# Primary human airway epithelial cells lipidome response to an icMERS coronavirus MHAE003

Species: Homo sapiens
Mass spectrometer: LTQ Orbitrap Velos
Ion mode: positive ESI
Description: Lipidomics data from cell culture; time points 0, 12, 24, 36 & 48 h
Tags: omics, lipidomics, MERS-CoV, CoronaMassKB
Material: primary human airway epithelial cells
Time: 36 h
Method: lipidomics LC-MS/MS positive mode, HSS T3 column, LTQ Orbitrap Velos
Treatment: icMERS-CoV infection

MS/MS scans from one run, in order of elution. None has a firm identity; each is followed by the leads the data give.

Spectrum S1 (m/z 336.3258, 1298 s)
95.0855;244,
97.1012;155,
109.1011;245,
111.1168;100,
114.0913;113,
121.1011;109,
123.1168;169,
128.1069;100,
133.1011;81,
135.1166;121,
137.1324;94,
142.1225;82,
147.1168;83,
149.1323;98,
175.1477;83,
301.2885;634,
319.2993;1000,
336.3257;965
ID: A weak lead: FA 22:2 amide, C22H41NO, [M+H]+. Confidence 0.81.
Assigned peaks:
- 95.0855 C7H11+
- 97.1012 C7H13+
- 109.1011 C8H13+
- 111.1168 C8H15+
- 114.0913 C6H12NO+
- 121.1011 C9H13+
- 123.1168 C9H15+
- 128.1069 C7H14NO+
- 133.1011 C10H13+
- 135.1166 C10H15+
- 137.1324 C10H17+
- 142.1225 C8H16NO+
- 147.1168 C11H15+
- 149.1323 C11H17+
- 175.1477 C13H19+
- 301.2885 C22H37+ (loss of H2O + NH3)
- 319.2993 C22H39O+ (loss of NH3)
- 336.3257 C22H42NO+ precursor

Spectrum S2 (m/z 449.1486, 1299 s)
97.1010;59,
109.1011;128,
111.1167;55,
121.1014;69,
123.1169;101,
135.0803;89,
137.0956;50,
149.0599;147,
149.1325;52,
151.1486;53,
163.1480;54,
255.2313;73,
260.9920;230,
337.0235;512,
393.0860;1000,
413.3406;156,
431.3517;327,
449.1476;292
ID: Best ion formula, uncertain: C19H31O8P2+. This scan alone may not settle the call. Confidence 0.59.
Assigned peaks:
- 97.1010 C7H13+
- 109.1011 C8H13+
- 111.1167 C8H15+
- 121.1014 C9H13+
- 123.1169 C9H15+
- 135.0803 C9H11O+
- 137.0956 C9H13O+
- 149.0599 C9H9O2+
- 149.1325 C11H17+
- 151.1486 C11H19+
- 163.1480 C12H19+
- 255.2313 C16H31O2+
- 260.9920 C5H11O8P2+
- 337.0235 C11H15O8P2+
- 393.0860 C15H23O8P2+ (loss of C4H8)
- 449.1476 C19H31O8P2+ precursor
Ranked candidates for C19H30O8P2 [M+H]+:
- CC(C)(C)c1ccc(OP2(=O)OCC3(COP(=O)(O)OC3)CO2)c(C(C)(C)C)c1: 28%
- none of these: 72%

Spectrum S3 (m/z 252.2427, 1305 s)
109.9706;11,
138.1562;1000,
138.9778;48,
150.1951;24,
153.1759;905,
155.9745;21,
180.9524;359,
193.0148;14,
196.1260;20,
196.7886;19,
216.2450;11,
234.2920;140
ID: Ion formula C15H30N3+; adduct and structure open. This scan alone may not settle the call. Some main peaks are unassigned, so the spectrum may be mixed.

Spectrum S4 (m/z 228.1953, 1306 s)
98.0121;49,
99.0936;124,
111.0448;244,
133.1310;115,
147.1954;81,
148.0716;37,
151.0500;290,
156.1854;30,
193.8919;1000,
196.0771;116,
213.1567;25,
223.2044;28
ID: Best ion formula, uncertain: C13H26NO2+. Some main peaks are unassigned, so the spectrum may be mixed.

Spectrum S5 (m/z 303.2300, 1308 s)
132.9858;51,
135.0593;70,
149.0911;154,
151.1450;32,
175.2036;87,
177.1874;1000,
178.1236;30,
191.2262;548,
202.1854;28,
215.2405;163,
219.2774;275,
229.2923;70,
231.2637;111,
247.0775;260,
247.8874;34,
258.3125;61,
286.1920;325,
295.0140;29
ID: Best ion formula, uncertain: C20H31O2+. This scan alone may not settle the call. Some main peaks are unassigned, so the spectrum may be mixed.

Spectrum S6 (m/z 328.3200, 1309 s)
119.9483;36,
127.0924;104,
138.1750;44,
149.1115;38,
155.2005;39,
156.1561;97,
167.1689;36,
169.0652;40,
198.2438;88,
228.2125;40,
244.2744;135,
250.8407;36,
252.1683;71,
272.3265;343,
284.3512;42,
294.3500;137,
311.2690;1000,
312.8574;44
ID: Ion formula C20H42NO2+; adduct and structure open.

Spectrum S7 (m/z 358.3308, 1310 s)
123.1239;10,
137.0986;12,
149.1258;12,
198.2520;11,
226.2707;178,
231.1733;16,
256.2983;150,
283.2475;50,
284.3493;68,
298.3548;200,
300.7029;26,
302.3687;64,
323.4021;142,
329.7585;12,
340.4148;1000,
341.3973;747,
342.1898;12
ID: Best ion formula, uncertain: C21H44NO3+. Some main peaks are unassigned, so the spectrum may be mixed.

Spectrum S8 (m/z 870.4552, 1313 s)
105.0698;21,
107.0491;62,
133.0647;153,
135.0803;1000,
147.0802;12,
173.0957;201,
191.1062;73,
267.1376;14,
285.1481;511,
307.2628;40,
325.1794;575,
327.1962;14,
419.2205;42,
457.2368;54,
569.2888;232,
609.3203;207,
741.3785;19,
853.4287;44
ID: Likely formula C54H60O9 ([M+NH4]+, ion C54H64NO9+). Class: Benzene and substituted derivatives. Confidence 0.82.
Assigned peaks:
- 107.0491 C7H7O+
- 133.0647 C9H9O+
- 135.0803 C9H11O+
- 173.0957 C12H13O+
- 191.1062 C12H15O2+
- 285.1481 C18H21O3+
- 307.2628 C20H35O2+
- 325.1794 C21H25O3+
- 419.2205 C27H31O4+
- 457.2368 C30H33O4+
- 569.2888 C36H41O6+
- 609.3203 C39H45O6+
- 853.4287 C54H61O9+ (loss of NH3)
Ranked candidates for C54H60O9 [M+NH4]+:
- CC1(C)c2ccc(cc2)OCC(O)COc2ccc(cc2)C(C)(C)c2ccc(cc2)OCC(O)COc2ccc(cc2)C(C)(C)c2ccc(cc2)OCC(O)COc2ccc1cc2: 16%
- CC(C)(c1ccc(O)cc1)c1ccc(OCC(O)COc2ccc(C(C)(C)c3ccc(OCC(O)COc4ccc(C(C)(C)c5ccc(OCC6CO6)cc5)cc4)cc3)cc2)cc1 (in silico): 6%
- C=C(C)c1ccccc1OCC(O)COc1ccc(C(C)(C)c2ccc(OCC(O)COc3ccc(C(C)(C)c4ccc(OCC(O)COc5ccccc5)cc4)cc3)cc2)cc1 (in silico): 3%
- none of these: 75%

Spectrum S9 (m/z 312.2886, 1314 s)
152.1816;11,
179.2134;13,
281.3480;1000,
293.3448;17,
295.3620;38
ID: Ion formula C19H38NO2+; adduct and structure open. Some main peaks are unassigned, so the spectrum may be mixed.

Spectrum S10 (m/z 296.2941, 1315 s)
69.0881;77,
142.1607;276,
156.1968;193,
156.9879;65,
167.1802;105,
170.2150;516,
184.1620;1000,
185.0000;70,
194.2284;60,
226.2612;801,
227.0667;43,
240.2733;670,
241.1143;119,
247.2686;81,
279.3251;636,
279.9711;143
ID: Ion formula C19H38NO+; adduct and structure open. This scan alone may not settle the call. Some main peaks are unassigned, so the spectrum may be mixed.

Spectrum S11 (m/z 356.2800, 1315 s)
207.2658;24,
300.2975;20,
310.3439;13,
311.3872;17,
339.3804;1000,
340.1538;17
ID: Best ion formula, uncertain: C20H38NO4+. This scan alone may not settle the call. Some main peaks are unassigned, so the spectrum may be mixed.

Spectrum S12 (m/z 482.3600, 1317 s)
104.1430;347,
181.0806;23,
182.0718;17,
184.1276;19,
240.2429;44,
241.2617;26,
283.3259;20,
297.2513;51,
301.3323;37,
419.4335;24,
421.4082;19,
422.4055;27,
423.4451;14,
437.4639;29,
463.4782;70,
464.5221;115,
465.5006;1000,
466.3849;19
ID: Ion formula C24H53NO6P+; adduct and structure open. This scan alone may not settle the call.

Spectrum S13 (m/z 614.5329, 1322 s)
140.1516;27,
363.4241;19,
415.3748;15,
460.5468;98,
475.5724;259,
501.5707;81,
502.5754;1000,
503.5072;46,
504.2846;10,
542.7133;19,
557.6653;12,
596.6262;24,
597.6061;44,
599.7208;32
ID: Reads as inorganic or metal-containing ion. This scan alone may not settle the call. Confidence 0.78.

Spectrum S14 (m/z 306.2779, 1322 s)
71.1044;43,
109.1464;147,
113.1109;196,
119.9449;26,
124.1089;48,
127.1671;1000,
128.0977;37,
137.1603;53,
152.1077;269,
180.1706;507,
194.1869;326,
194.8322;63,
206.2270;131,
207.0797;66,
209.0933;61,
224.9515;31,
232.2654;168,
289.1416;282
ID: Ion formula C20H36NO+; adduct and structure open. This scan alone may not settle the call. Some main peaks are unassigned, so the spectrum may be mixed.

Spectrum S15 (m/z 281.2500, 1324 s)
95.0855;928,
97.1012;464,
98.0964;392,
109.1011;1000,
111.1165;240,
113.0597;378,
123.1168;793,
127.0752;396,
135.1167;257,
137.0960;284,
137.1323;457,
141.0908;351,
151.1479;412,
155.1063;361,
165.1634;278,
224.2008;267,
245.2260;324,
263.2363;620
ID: No confident formula. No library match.

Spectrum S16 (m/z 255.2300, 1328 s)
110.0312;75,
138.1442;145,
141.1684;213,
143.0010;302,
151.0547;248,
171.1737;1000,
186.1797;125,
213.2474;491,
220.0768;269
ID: Best ion formula, uncertain: C16H31O2+. This scan alone may not settle the call. Some main peaks are unassigned, so the spectrum may be mixed.

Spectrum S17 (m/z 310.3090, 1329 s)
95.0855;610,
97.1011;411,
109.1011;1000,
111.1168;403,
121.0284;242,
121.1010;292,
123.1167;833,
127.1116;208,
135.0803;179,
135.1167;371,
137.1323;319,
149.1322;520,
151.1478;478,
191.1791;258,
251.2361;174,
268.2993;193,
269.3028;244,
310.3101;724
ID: Best ion formula, uncertain: C20H40NO+. Confidence 0.55.
Assigned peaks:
- 95.0855 C7H11+
- 97.1011 C7H13+
- 109.1011 C8H13+
- 111.1168 C8H15+
- 121.1010 C9H13+
- 123.1167 C9H15+
- 127.1116 C8H15O+
- 135.1167 C10H15+
- 137.1323 C10H17+
- 149.1322 C11H17+
- 151.1478 C11H19+
- 251.2361 C17H31O+ (loss of C3H9N)
- 268.2993 C18H38N+ (loss of C2H2O)
- 310.3101 C20H40NO+ precursor

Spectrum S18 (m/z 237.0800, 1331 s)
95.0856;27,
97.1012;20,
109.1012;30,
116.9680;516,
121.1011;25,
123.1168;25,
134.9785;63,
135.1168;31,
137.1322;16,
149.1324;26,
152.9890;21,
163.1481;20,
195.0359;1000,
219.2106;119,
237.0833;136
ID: Probably not a sample metabolite as such: calcium adduct ion, CaC8H21O3S+. Confidence 0.93.

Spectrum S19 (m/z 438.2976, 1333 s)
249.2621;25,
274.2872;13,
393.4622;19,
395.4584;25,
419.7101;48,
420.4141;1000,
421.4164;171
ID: Ion formula C21H45NO6P+; adduct and structure open. This scan alone may not settle the call. Some main peaks are unassigned, so the spectrum may be mixed.

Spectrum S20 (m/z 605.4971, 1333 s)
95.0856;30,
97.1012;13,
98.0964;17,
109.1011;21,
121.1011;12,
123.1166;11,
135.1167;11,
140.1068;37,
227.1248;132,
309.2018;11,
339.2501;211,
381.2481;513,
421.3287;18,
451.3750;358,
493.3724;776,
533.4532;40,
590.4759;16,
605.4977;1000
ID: Reads as inorganic or metal-containing ion. This scan alone may not settle the call. Confidence 0.78.

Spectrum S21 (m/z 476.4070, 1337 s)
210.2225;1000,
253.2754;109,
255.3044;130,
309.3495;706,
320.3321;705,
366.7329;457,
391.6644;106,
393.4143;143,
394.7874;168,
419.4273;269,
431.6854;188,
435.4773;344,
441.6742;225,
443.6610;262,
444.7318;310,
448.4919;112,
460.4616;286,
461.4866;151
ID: Formula candidates: C30H54NO3+ 0.18. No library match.

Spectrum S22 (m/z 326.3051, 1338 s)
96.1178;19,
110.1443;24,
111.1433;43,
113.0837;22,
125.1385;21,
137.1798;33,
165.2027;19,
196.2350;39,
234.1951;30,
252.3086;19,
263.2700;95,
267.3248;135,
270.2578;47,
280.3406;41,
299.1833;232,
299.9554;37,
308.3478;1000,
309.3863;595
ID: Ion formula C20H40NO2+; adduct and structure open. Some main peaks are unassigned, so the spectrum may be mixed.

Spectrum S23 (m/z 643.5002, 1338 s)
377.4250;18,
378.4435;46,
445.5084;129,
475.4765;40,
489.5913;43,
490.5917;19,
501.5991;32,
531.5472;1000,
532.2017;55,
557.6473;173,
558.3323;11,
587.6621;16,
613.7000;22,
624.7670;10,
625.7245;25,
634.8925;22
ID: Reads as inorganic or metal-containing ion. This scan alone may not settle the call. Confidence 0.78.

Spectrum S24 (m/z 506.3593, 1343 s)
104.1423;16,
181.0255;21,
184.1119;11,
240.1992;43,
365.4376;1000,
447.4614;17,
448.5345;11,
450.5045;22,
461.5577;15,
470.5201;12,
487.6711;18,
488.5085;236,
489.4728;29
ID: Best ion formula, uncertain: C26H53NO6P+. Some main peaks are unassigned, so the spectrum may be mixed.

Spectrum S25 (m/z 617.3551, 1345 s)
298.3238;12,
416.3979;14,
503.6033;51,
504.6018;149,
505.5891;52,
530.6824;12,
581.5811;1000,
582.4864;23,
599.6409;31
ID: Best ion formula, uncertain: C32H49N4O8+. Some main peaks are unassigned, so the spectrum may be mixed.
